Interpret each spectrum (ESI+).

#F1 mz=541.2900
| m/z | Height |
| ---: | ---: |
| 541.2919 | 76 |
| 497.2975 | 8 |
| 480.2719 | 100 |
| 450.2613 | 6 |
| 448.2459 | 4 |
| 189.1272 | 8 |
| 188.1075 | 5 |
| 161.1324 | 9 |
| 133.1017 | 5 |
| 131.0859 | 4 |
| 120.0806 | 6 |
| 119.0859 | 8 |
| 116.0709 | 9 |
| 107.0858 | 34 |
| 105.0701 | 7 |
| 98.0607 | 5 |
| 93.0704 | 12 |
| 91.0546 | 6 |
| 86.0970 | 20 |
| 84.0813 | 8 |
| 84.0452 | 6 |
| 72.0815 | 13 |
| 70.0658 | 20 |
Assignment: [M+Na]+ of C28H42N2O7; a weak lead is COC1CCC=C(C)C(=O)Nc2ccc(O)c(c2)CC(C)CC(OC)C(O)C(C)C=C(C)C1OC(N)=O or something close to it. Elutes at 9.4 min.
Assigned peaks: m/z 541.2919 C28H42N2NaO7+ (precursor); m/z 480.2719 C27H39NNaO5+ loss of CH3NO2; m/z 450.2613 C26H37NNaO4+ loss of C2H5NO3; m/z 448.2459 C26H35NNaO4+ loss of C2H7NO3; m/z 189.1272 C13H17O+; m/z 188.1075 C12H14NO+; m/z 161.1324 C12H17+; m/z 133.1017 C10H13+; m/z 131.0859 C10H11+; m/z 120.0806 C8H10N+; m/z 119.0859 C9H11+; m/z 116.0709 C5H10NO2+; m/z 107.0858 C8H11+; m/z 105.0701 C8H9+; m/z 98.0607 C5H8NO+; m/z 93.0704 C7H9+; m/z 91.0546 C7H7+; m/z 86.0970 C5H12N+; m/z 84.0813 C5H10N+; m/z 84.0452 C4H6NO+; m/z 72.0815 C4H10N+; m/z 70.0658 C4H8N+

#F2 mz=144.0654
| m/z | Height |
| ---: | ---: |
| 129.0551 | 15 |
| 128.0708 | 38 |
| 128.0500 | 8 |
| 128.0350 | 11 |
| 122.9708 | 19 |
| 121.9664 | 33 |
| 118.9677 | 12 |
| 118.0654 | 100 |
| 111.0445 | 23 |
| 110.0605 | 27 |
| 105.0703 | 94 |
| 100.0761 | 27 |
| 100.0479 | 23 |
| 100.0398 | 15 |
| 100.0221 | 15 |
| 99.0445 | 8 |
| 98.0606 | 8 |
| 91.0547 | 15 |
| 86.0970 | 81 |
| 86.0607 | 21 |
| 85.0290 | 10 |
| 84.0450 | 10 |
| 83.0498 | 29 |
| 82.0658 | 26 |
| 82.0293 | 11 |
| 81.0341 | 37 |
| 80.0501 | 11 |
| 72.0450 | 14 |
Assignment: Tentative composition C6H10NO3+. The call may need more than this one scan. Some main peaks are unassigned, so the spectrum may be mixed. Elutes at 9.6 min.

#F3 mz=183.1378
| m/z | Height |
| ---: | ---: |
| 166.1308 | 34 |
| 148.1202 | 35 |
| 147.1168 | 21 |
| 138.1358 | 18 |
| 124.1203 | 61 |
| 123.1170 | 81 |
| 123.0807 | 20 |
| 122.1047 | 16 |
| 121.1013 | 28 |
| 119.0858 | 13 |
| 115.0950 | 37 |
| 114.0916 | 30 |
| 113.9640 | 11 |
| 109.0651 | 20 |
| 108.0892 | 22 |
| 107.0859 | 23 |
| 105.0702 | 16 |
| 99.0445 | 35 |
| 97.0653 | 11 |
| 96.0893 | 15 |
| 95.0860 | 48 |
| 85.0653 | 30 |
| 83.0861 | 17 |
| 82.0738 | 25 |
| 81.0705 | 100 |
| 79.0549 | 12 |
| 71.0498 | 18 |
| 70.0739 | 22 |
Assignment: Ion C11H19O2+, likely [M+H]+ of C11H18O2; structure open. Elutes at 9.5 min.
Assigned peaks: m/z 147.1168 C11H15+ loss of 2 H2O; m/z 123.1170 C9H15+ loss of C2H4O2; m/z 123.0807 C8H11O+ loss of C3H8O; m/z 121.1013 C9H13+ loss of C2H6O2; m/z 119.0858 C9H11+ loss of C2H8O2; m/z 109.0651 C7H9O+ loss of C4H10O; m/z 107.0859 C8H11+ loss of C3H8O2; m/z 105.0702 C8H9+ loss of C3H10O2; m/z 99.0445 C5H7O2+ loss of C6H12; m/z 97.0653 C6H9O+ loss of C5H10O; m/z 95.0860 C7H11+ loss of C4H8O2; m/z 85.0653 C5H9O+ loss of C6H10O; m/z 83.0861 C6H11+; m/z 81.0705 C6H9+; m/z 79.0549 C6H7+; m/z 71.0498 C4H7O+

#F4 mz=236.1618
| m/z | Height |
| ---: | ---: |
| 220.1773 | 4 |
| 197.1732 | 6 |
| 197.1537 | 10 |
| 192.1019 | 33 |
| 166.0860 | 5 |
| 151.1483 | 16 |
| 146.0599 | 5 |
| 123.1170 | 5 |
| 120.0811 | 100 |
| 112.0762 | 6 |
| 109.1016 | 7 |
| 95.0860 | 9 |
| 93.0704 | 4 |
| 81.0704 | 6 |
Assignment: Ion C12H23NNaO2+, likely [M+Na]+ of C12H23NO2; structure open. Another ion of the same compound would help confirm this. Elutes at 9.6 min.
Assigned peaks: m/z 197.1537 C12H21O2+ loss of H2NNa; m/z 151.1483 C11H19+ loss of CH4NNaO2; m/z 123.1170 C9H15+; m/z 120.0811 C8H10N+; m/z 112.0762 C6H10NO+; m/z 109.1016 C8H13+; m/z 95.0860 C7H11+; m/z 93.0704 C7H9+; m/z 81.0704 C6H9+

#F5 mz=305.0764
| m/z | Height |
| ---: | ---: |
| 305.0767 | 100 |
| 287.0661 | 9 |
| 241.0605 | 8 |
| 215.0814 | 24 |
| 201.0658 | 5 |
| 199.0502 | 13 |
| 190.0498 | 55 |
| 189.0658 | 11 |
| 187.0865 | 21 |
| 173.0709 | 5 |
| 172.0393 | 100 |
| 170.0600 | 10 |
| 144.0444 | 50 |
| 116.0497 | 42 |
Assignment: [M+H]+ of C14H12N2O6; a weak lead is 2-(2-oxo-1,2-dihydroquinoline-4-carboxamido)succinic acid, O=C(O)CC(NC(=O)c1cc(O)nc2ccccc12)C(=O)O or something close to it. Elutes at 9.4 min.
Assigned peaks: m/z 305.0767 C14H13N2O6+ (precursor); m/z 287.0661 C14H11N2O5+ loss of H2O; m/z 241.0605 C13H9N2O3+ loss of CH2O2 + H2O; m/z 215.0814 C12H11N2O2+ loss of C2H2O4; m/z 201.0658 C11H9N2O2+; m/z 199.0502 C11H7N2O2+; m/z 190.0498 C10H8NO3+; m/z 189.0658 C10H9N2O2+; m/z 187.0865 C11H11N2O+; m/z 173.0709 C10H9N2O+; m/z 172.0393 C10H6NO2+; m/z 170.0600 C11H8NO+; m/z 144.0444 C9H6NO+; m/z 116.0497 C8H6N+
Structure candidates for C14H12N2O6 [M+H]+, most likely first: 2-(2-oxo-1,2-dihydroquinoline-4-carboxamido)succinic acid, O=C(O)CC(NC(=O)c1cc(O)nc2ccccc12)C(=O)O, p=0.25; something else, p=0.75

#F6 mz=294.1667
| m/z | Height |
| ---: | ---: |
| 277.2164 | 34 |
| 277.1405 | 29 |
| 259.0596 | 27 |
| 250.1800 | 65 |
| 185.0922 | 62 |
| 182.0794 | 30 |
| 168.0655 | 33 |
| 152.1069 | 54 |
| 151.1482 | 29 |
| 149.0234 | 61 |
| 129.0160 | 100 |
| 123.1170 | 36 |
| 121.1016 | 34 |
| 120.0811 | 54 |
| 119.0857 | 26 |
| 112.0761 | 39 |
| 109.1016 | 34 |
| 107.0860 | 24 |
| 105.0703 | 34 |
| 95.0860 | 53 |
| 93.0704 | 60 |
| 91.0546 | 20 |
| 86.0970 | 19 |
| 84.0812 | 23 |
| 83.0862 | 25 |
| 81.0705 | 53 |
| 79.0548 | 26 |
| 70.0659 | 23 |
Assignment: Neutral losses: NH3 to 277.1405. By mass alone: 152.1069 C9H14NO+, 151.1482 C11H19+, 123.1170 C9H15+, 121.1016 C9H13+, 112.0761 C6H10NO+, 109.1016 C8H13+, 107.0860 C8H11+, 95.0860 C7H11+, 93.0704 C7H9+, 91.0546 C7H7+, 86.0970 C5H12N+, 84.0812 C5H10N+, 81.0705 C6H9+, 79.0548 C6H7+. No formula scored well. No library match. Elutes at 9.4 min.

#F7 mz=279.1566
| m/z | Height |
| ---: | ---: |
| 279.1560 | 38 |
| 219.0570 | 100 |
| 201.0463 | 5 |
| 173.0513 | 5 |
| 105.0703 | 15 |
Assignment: Tentative composition C14H24NaO4+. A better scan would help confirm this. Elutes at 9.6 min.

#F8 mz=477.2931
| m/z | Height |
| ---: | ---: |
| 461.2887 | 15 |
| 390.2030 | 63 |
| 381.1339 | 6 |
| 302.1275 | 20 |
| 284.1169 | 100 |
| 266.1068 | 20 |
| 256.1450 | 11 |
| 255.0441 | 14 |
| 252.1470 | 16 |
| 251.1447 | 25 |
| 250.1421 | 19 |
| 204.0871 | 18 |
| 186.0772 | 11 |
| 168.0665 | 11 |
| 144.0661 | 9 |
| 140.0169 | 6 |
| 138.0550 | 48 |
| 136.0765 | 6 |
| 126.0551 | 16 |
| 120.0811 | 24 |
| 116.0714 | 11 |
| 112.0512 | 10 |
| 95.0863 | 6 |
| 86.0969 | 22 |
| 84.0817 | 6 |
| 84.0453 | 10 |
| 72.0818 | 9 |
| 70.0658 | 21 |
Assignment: By mass alone: 144.0661 C6H10NO3+, 138.0550 C7H8NO2+, 136.0765 C8H10NO+, 126.0551 C6H8NO2+, 120.0811 C8H10N+, 112.0512 C4H6N3O+, 86.0969 C5H12N+. No formula scored well. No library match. Elutes at 9.5 min.

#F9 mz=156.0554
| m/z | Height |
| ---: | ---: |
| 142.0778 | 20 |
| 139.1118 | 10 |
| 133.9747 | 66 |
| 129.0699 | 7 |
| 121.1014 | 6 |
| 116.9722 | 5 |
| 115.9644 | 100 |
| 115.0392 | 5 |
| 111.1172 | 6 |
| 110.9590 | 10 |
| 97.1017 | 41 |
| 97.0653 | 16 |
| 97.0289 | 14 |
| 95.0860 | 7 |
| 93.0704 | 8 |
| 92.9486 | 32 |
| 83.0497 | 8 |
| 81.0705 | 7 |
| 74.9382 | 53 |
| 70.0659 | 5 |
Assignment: By mass alone: 97.0289 C5H5O2+, 93.0704 C7H9+, 83.0497 C5H7O+. No formula scored well. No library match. Elutes at 9.4 min.

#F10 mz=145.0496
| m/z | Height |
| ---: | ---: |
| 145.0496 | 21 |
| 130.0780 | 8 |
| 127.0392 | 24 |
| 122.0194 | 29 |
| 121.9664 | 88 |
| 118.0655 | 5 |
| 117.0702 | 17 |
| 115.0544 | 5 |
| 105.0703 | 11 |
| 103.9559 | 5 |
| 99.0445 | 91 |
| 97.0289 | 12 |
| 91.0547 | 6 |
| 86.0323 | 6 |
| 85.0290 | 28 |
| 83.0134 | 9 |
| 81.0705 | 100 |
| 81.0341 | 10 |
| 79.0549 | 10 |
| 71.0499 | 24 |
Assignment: Ion formula C6H9O4+; adduct and structure open. Elutes at 9.4 min.

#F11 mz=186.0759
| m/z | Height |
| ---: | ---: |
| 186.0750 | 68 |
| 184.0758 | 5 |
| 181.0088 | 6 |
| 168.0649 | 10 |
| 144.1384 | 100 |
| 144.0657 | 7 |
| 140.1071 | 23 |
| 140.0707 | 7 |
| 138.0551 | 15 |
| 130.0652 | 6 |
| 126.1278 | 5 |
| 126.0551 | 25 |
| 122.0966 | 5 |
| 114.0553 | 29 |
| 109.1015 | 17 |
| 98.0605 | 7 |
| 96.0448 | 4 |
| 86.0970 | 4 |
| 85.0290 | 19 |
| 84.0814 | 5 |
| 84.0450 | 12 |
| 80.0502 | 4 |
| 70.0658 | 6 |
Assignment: Ion C8H12NO4+, likely [M+H]+ of C8H11NO4; structure open. Elutes at 9.6 min.

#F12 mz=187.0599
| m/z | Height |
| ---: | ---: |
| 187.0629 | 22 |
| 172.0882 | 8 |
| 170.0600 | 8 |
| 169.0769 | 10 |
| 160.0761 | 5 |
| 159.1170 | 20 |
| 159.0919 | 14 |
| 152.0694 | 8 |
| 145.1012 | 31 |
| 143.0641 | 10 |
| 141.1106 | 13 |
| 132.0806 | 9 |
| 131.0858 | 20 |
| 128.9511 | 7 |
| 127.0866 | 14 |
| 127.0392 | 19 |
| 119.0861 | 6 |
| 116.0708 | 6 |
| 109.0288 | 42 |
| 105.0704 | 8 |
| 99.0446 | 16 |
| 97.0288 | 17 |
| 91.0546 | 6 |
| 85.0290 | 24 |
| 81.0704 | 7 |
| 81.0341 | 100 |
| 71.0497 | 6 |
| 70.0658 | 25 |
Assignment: Neutral losses: C2H4O2 to 127.0392. By mass alone: 132.0806 C9H10N+, 127.0392 C6H7O3+, 109.0288 C6H5O2+, 99.0446 C5H7O2+, 97.0288 C5H5O2+, 85.0290 C4H5O2+, 81.0704 C6H9+, 81.0341 C5H5O+, 71.0497 C4H7O+. No formula scored well. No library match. Elutes at 9.4 min.

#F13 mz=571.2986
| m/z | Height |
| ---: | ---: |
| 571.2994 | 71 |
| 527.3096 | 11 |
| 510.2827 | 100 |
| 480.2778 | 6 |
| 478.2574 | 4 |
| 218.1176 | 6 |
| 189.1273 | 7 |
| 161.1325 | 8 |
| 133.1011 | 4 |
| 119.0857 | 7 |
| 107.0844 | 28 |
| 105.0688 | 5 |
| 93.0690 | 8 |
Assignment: [M+Na]+ of C29H44N2O8; a weak lead is COC1CCC=C(C)C(=O)Nc2cc(O)c(C)c(c2)C(O)C(C)CC(OC)C(O)C(C)C=C(C)C1OC(N)=O or something close to it. Elutes at 9.5 min.
Assigned peaks: m/z 571.2994 C29H44N2NaO8+ (precursor); m/z 527.3096 C28H44N2NaO6+ loss of CO2; m/z 510.2827 C28H41NNaO6+ loss of CH3NO2; m/z 478.2574 C27H37NNaO5+ loss of C2H7NO3; m/z 218.1176 C13H16NO2+; m/z 189.1273 C13H17O+; m/z 161.1325 C12H17+; m/z 133.1011 C10H13+; m/z 119.0857 C9H11+

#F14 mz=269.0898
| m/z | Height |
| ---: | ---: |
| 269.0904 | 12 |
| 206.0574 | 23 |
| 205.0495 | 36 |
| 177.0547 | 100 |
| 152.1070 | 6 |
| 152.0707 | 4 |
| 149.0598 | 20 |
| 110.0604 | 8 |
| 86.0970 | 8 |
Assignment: By mass alone: 110.0604 C6H8NO+, 86.0970 C5H12N+. No formula scored well. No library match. Elutes at 9.4 min.

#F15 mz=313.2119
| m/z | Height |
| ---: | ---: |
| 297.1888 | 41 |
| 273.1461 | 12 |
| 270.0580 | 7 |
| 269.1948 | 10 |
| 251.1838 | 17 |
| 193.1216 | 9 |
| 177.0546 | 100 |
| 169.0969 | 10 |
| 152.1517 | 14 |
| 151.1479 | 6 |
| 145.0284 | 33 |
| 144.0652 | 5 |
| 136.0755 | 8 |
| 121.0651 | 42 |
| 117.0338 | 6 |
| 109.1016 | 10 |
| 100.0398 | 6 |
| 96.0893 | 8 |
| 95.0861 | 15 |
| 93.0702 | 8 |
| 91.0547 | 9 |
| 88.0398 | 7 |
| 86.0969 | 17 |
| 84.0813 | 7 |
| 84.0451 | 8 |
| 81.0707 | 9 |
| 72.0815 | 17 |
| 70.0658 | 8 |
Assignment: Ion formula C16H29N2O4+; adduct and structure open. A better scan would help confirm this. Some main peaks are unassigned, so the spectrum may be mixed. Elutes at 9.4 min.

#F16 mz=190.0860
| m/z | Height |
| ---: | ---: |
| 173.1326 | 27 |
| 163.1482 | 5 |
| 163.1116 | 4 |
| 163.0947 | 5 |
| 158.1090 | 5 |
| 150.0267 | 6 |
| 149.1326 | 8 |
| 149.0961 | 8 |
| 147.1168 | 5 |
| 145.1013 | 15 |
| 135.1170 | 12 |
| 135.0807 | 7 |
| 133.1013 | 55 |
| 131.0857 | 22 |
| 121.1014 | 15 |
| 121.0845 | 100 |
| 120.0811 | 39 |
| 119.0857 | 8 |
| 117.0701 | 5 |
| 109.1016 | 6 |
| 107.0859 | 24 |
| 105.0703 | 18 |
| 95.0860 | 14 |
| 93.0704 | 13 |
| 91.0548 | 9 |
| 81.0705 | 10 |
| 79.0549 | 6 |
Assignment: Tentative composition C11H12NO2+. Some main peaks are unassigned, so the spectrum may be mixed. Elutes at 9.4 min.

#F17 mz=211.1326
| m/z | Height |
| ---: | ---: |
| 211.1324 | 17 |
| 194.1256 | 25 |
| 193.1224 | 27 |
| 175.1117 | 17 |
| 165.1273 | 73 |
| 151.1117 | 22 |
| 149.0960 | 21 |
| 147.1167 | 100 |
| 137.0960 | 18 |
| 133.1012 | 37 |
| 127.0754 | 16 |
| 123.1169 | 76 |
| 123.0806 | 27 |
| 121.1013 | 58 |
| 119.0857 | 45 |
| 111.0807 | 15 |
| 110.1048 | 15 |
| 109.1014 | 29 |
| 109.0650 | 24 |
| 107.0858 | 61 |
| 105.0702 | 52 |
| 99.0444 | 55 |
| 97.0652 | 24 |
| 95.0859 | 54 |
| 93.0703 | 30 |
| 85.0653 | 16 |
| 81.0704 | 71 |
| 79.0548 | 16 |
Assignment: Ion formula C12H19O3+; adduct and structure open. Elutes at 9.4 min.
Assigned peaks: m/z 211.1324 C12H19O3+ (precursor); m/z 193.1224 C12H17O2+ loss of H2O; m/z 175.1117 C12H15O+ loss of 2 H2O; m/z 165.1273 C11H17O+ loss of CH2O2; m/z 151.1117 C10H15O+ loss of C2H4O2; m/z 149.0960 C10H13O+ loss of C2H6O2; m/z 147.1167 C11H15+ loss of CH2O2 + H2O; m/z 137.0960 C9H13O+ loss of C3H6O2; m/z 133.1012 C10H13+ loss of C2H6O3; m/z 127.0754 C7H11O2+ loss of C5H8O; m/z 123.1169 C9H15+ loss of C3H4O3; m/z 123.0806 C8H11O+ loss of C4H8O2; m/z 121.1013 C9H13+ loss of C3H6O3; m/z 119.0857 C9H11+ loss of C3H8O3; m/z 111.0807 C7H11O+; m/z 109.1014 C8H13+; m/z 109.0650 C7H9O+; m/z 107.0858 C8H11+; m/z 105.0702 C8H9+; m/z 99.0444 C5H7O2+; m/z 97.0652 C6H9O+; m/z 95.0859 C7H11+; m/z 93.0703 C7H9+; m/z 85.0653 C5H9O+; m/z 81.0704 C6H9+; m/z 79.0548 C6H7+

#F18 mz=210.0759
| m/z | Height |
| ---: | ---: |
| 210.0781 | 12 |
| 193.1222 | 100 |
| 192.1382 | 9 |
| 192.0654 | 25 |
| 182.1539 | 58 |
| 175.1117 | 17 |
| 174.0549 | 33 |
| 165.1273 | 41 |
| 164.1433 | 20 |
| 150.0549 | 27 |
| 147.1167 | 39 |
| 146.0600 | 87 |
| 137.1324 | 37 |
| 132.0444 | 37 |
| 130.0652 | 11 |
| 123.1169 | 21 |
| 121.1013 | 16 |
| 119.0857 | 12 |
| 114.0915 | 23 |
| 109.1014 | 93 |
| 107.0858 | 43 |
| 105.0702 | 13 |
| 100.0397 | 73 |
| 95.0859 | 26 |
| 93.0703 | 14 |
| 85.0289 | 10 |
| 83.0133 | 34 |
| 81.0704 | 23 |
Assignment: Ion C10H12NO4+, likely [M+H]+ of C10H11NO4; structure open. Elutes at 9.5 min.
Assigned peaks: m/z 210.0781 C10H12NO4+ (precursor); m/z 192.0654 C10H10NO3+ loss of H2O; m/z 174.0549 C10H8NO2+ loss of 2 H2O; m/z 150.0549 C8H8NO2+ loss of C2H4O2; m/z 146.0600 C9H8NO+ loss of CH2O2 + H2O; m/z 132.0444 C8H6NO+ loss of C2H6O3; m/z 130.0652 C9H8N+ loss of CH4O4; m/z 119.0857 C9H11+ loss of CHNO4; m/z 107.0858 C8H11+; m/z 105.0702 C8H9+; m/z 100.0397 C4H6NO2+; m/z 95.0859 C7H11+; m/z 93.0703 C7H9+; m/z 85.0289 C4H5O2+; m/z 83.0133 C4H3O2+; m/z 81.0704 C6H9+

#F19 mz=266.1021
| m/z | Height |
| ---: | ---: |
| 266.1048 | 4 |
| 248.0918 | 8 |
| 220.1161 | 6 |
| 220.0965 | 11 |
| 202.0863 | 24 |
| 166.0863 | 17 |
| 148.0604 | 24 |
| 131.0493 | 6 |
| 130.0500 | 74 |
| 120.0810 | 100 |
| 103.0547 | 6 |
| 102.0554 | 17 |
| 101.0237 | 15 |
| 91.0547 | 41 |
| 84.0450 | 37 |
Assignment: Tentative composition C13H16NO5+. The call may need more than this one scan. Elutes at 9.4 min.
Assigned peaks: m/z 266.1048 C13H16NO5+ (precursor); m/z 248.0918 C13H14NO4+ loss of H2O; m/z 220.0965 C12H14NO3+ loss of CH2O2; m/z 202.0863 C12H12NO2+ loss of CH2O2 + H2O; m/z 166.0863 C9H12NO2+; m/z 148.0604 C5H10NO4+; m/z 131.0493 C9H7O+; m/z 130.0500 C5H8NO3+; m/z 120.0810 C8H10N+; m/z 103.0547 C8H7+; m/z 102.0554 C4H8NO2+; m/z 101.0237 C4H5O3+; m/z 91.0547 C7H7+; m/z 84.0450 C4H6NO+
Structure candidates for C13H15NO5 [M+H]+, most likely first: N-succinyl-phenylalanine, O=C(O)CCC(=O)NC(Cc1ccccc1)C(=O)O, p=0.42; something else, p=0.58

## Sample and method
Species: Streptomyces clavuligerus
Strain: ATCC 27064
Data set: Streptomyces clavuligerus Lab
